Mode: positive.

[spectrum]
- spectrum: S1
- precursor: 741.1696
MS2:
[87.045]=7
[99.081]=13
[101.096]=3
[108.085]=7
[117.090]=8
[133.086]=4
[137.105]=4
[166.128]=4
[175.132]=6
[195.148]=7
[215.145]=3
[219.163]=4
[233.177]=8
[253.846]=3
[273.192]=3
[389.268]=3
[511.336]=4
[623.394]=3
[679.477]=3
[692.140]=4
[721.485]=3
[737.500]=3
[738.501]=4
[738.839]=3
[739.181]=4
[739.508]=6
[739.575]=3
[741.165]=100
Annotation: Fragments with one fitting formula: 133.086 C6H13O3+, 101.096 C6H13O+. Retention 9.2 min.

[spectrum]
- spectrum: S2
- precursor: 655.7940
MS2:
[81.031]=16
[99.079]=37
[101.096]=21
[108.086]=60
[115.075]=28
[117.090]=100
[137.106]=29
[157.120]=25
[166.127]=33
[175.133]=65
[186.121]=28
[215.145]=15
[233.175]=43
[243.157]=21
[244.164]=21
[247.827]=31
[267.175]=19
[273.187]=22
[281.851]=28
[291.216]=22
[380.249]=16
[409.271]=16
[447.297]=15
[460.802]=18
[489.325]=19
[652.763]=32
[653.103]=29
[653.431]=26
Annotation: Fragments with one fitting formula: 115.075 C6H11O2+, 101.096 C6H13O+. Retention 9.2 min.

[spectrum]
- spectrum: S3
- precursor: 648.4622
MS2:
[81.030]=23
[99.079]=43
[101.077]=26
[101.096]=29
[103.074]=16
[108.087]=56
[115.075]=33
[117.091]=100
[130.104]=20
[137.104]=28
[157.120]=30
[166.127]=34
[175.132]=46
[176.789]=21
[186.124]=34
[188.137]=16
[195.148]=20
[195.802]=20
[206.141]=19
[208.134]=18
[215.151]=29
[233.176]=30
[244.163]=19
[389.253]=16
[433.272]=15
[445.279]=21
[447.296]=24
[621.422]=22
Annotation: Fragments with one fitting formula: 117.091 C6H13O2+, 115.075 C6H11O2+, 101.096 C6H13O+. Retention 9.2 min.

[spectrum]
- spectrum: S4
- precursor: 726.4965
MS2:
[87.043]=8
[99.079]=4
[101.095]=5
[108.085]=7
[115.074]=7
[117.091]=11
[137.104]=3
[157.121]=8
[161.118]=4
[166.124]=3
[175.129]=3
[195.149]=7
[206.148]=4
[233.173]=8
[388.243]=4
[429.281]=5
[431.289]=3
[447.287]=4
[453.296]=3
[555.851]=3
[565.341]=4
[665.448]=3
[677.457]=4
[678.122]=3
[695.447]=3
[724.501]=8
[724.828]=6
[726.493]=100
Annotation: Fragments with one fitting formula: 117.091 C6H13O2+, 87.043 C4H7O2+. Retention 9.2 min.

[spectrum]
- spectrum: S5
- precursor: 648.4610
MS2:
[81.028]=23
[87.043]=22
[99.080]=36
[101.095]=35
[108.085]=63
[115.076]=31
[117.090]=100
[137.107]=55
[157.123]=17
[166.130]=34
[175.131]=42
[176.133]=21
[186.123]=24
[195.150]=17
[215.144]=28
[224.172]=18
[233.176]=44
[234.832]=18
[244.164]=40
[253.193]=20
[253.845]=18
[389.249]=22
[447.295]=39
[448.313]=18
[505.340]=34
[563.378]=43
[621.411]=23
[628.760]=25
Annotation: Fragments with one fitting formula: 137.107 C8H13N2+, 99.080 C6H11O+, 87.043 C4H7O2+. Retention 9.3 min.

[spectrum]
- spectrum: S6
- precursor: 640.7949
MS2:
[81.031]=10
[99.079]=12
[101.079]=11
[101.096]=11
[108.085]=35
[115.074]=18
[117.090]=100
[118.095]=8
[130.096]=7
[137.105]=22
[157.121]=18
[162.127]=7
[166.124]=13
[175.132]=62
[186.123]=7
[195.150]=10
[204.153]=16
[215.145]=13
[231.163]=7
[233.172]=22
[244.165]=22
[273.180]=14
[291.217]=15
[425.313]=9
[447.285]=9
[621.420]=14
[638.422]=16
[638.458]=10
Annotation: Fragments with one fitting formula: 162.127 C11H16N+, 101.096 C6H13O+. Retention 9.3 min.

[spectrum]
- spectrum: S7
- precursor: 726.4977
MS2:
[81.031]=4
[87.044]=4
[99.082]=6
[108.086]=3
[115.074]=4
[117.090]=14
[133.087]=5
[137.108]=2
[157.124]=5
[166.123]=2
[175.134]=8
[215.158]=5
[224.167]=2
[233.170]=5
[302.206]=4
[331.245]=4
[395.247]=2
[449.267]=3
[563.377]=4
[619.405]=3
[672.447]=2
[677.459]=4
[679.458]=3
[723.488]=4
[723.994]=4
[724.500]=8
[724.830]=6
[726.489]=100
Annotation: Fragments with one fitting formula: 87.044 C4H7O2+. Retention 9.3 min.

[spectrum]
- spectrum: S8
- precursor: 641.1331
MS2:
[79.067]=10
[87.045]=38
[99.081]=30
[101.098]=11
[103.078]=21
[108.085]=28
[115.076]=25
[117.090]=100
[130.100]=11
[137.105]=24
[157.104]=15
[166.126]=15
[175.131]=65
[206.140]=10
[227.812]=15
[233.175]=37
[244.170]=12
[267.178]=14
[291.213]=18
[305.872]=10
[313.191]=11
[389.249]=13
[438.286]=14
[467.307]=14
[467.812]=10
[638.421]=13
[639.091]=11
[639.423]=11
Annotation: Fragments with one fitting formula: 99.081 C6H11O+. Retention 9.3 min.

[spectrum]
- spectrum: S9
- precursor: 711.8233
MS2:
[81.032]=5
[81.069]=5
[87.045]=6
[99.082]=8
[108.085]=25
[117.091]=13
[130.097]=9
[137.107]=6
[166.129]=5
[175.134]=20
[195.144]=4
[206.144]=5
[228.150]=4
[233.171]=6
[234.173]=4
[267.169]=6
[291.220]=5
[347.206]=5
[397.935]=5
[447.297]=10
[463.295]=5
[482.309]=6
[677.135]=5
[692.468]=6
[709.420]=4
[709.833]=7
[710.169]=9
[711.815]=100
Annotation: Fragments with one fitting formula: 137.107 C8H13N2+, 130.097 C5H12N3O+, 117.091 C6H13O2+, 87.045 C4H7O2+. Retention 9.3 min.

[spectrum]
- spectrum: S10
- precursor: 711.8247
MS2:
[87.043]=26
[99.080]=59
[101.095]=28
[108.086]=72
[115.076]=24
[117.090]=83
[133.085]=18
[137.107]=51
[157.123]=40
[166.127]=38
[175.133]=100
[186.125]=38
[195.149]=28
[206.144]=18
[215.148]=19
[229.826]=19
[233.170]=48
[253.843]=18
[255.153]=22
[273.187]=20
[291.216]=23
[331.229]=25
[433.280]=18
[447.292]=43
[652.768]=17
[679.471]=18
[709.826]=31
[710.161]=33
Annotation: Fragments with one fitting formula: 137.107 C8H13N2+, 87.043 C4H7O2+. Retention 9.3 min.

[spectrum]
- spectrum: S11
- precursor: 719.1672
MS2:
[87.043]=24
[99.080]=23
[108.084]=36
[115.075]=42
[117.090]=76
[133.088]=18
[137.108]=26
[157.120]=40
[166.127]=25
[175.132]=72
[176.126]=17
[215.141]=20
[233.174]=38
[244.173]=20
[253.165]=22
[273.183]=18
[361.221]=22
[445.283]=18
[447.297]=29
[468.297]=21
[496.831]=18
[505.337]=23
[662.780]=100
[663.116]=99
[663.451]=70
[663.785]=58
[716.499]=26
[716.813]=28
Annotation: Fragments with one fitting formula: 137.108 C8H13N2+, 115.075 C6H11O2+. Retention 9.3 min.

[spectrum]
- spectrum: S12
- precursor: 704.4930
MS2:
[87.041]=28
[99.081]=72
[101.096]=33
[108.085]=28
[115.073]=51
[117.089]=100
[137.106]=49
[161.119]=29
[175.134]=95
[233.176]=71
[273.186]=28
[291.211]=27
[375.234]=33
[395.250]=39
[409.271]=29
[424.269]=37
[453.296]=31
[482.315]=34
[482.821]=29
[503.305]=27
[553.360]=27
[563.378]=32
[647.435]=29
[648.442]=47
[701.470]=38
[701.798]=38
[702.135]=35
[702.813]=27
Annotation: Fragments with one fitting formula: 137.106 C8H13N2+, 101.096 C6H13O+. Retention 9.3 min.

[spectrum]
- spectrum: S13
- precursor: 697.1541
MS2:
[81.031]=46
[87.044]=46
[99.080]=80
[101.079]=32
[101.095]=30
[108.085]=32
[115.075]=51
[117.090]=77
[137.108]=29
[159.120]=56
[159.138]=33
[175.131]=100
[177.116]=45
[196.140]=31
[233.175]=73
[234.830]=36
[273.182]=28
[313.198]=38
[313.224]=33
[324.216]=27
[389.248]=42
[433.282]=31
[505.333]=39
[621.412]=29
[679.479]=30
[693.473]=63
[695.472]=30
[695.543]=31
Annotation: Fragments with one fitting formula: 159.138 C9H19O2+, 115.075 C6H11O2+, 87.044 C4H7O2+. Retention 9.3 min.

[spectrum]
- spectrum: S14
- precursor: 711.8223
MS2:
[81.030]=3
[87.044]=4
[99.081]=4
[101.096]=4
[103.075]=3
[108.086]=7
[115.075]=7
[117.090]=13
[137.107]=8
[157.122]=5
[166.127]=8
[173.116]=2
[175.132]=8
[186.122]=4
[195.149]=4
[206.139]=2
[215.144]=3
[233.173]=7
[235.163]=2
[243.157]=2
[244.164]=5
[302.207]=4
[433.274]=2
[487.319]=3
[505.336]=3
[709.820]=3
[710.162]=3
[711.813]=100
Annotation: Fragments with one fitting formula: 157.122 C9H17O2+, 137.107 C8H13N2+, 101.096 C6H13O+, 99.081 C6H11O+, 87.044 C4H7O2+. Retention 9.3 min.

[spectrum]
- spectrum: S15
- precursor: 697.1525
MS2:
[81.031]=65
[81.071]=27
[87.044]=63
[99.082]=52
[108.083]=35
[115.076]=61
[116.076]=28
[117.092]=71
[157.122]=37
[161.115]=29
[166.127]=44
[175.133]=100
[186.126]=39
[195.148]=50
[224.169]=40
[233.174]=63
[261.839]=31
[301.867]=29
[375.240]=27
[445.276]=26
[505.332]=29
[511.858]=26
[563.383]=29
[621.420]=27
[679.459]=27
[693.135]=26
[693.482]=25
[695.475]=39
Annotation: Fragments with one fitting formula: 157.122 C9H17O2+, 87.044 C4H7O2+. Retention 9.3 min.

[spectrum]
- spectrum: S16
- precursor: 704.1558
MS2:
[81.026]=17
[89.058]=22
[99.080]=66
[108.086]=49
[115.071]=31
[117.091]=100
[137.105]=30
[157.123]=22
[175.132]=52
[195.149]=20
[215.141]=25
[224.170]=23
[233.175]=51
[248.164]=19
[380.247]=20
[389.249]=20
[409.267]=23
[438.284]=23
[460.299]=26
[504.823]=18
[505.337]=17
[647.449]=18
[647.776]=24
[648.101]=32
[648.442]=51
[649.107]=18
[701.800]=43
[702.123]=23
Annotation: Fragments with one fitting formula: 117.091 C6H13O2+, 99.080 C6H11O+. Retention 9.3 min.

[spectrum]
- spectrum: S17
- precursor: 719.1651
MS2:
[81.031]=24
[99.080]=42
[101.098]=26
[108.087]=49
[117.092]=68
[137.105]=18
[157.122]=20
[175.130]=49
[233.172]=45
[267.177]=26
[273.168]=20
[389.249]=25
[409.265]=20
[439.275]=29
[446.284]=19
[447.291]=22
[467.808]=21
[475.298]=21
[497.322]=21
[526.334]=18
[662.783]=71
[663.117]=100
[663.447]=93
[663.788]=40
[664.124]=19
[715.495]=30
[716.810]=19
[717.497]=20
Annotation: Fragments with one fitting formula: 157.122 C9H17O2+, 99.080 C6H11O+. Retention 9.3 min.

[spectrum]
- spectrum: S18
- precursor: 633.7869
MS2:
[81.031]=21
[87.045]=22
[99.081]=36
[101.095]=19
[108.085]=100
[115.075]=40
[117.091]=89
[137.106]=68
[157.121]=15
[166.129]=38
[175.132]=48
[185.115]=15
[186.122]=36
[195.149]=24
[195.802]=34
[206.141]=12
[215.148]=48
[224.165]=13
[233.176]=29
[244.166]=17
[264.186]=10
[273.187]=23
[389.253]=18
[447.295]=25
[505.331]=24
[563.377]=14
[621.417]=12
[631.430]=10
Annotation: Fragments with one fitting formula: 117.091 C6H13O2+, 99.081 C6H11O+, 87.045 C4H7O2+. Retention 9.3 min.

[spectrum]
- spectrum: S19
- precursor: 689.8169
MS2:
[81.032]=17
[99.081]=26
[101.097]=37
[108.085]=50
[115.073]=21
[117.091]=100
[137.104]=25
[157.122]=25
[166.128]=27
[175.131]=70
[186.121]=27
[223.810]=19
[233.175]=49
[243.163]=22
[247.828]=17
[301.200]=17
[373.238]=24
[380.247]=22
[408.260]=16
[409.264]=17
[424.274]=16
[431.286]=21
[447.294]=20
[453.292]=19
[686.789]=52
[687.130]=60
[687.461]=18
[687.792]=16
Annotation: Fragments with one fitting formula: 157.122 C9H17O2+, 117.091 C6H13O2+, 101.097 C6H13O+, 99.081 C6H11O+. Retention 9.3 min.
